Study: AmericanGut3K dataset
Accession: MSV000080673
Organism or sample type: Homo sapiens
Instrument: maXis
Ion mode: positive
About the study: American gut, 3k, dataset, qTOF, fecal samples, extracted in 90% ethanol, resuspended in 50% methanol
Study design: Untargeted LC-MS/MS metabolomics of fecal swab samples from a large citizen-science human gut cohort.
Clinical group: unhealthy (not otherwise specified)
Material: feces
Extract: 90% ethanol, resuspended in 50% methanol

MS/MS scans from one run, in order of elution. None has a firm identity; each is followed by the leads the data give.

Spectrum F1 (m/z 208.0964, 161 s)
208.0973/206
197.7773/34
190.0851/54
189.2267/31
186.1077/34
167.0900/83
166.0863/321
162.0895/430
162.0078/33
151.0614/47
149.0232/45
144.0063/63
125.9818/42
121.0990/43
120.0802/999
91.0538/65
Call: Likely N-acetylphenylalanine, CC(=O)NC(Cc1ccccc1)C(=O)O (C11H13NO3, [M+H]+). Likely class: Carboxylic acids and derivatives. A better scan would help confirm this. Confidence 0.75.
Fragment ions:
- 208.0973 precursor
- 190.0851 C11H12NO2+ (H2O lost)
- 166.0863 C9H12NO2+ (C2H2O lost)
- 149.0232 C8H5O3+ (C3H9N lost)
- 120.0802 C8H10N+ phenylalanine immonium
- 91.0538 C7H7+ benzyl/tropylium
Ranked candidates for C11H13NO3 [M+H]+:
- N-acetylphenylalanine, CC(=O)NC(Cc1ccccc1)C(=O)O (0.75)
- 4-benzyl-2-(hydroxymethyl)-1,3-oxazolidin-5-one, O=C1OC(CO)NC1Cc1ccccc1 (0.04)
- none of these (0.21)

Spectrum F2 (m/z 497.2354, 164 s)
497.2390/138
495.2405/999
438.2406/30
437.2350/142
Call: Tentative composition C20H42KO11+. Another ion of the same compound would help confirm this. Some main peaks are unassigned, so the spectrum may be mixed.

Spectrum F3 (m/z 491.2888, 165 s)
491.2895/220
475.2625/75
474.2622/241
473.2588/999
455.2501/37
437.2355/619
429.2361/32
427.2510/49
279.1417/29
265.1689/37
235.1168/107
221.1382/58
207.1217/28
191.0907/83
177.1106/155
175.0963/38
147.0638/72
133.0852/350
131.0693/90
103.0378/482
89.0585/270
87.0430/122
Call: Low-mass fragments fit 133.0852 C6H13O3+, 103.0378 C4H7O3+, 87.0430 C4H7O2+. Commonly read as 133.0852 (polyethylene glycol unit), though other structures fit. Formula: undetermined. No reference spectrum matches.

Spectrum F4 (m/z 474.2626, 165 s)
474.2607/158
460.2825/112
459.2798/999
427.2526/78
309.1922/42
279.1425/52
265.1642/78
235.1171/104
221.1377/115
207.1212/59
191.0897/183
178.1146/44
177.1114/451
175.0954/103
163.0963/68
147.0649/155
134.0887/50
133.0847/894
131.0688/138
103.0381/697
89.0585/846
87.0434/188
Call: Low-mass fragments fit 103.0381 C4H7O3+, 87.0434 C4H7O2+. Formula: undetermined. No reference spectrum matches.

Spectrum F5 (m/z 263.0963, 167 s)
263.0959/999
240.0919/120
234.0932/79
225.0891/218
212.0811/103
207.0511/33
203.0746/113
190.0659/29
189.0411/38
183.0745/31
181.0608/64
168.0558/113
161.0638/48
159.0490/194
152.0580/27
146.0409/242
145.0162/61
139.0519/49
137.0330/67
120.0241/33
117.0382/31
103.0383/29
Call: Precursor loses C2H4O2 to 203.0746, C6H10O4 to 117.0382. Formula: undetermined. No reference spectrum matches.

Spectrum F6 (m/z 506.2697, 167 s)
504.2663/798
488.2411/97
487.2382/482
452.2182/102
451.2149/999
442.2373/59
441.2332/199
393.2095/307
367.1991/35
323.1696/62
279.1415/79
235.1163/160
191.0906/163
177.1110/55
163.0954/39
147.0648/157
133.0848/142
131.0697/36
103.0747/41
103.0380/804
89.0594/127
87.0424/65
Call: Low-mass fragments fit 103.0380 C4H7O3+, 89.0594 C4H9O2+. Formula: undetermined. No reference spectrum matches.

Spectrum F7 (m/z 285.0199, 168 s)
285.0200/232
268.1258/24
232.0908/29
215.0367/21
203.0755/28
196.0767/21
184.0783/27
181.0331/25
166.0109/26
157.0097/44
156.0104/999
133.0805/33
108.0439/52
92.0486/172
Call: Likely Sulfachloropyridazine, Nc1ccc(S(=O)(=O)Nc2ccc(Cl)nn2)cc1 or a close isomer (C10H9ClN4O2S, [M+H]+). Likely class: Benzene and substituted derivatives. A better scan would help confirm this. Confidence 0.82.
Fragment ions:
- 285.0200 precursor
- 156.0104 C6H6NO2S+ (C4H4ClN3 lost)
- 108.0439 C6H6NO+ (C4H4ClN3OS lost)
- 92.0486 C6H6N+ (C4H4ClN3O2S lost)
Ranked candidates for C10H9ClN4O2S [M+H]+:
- Sulfaclozine, Nc1ccc(S(=O)(=O)Nc2cncc(Cl)n2)cc1 (0.30)
- Sulfachloropyridazine, Nc1ccc(S(=O)(=O)Nc2ccc(Cl)nn2)cc1 (0.23)
- sulfachlorpyrazine, Nc1ccc(S(=O)(=O)Nc2cnc(Cl)cn2)cc1 (0.03)
- none of these (0.44)

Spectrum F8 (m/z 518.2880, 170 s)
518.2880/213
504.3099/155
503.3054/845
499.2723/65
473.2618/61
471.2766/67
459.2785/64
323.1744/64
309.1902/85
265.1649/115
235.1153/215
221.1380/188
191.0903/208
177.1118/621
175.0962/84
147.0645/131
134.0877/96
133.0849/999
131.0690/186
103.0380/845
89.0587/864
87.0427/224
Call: Low-mass fragments fit 103.0380 C4H7O3+, 89.0587 C4H9O2+. Commonly read as 89.0587 (polyethylene glycol unit), though other structures fit. Formula: undetermined. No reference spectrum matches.
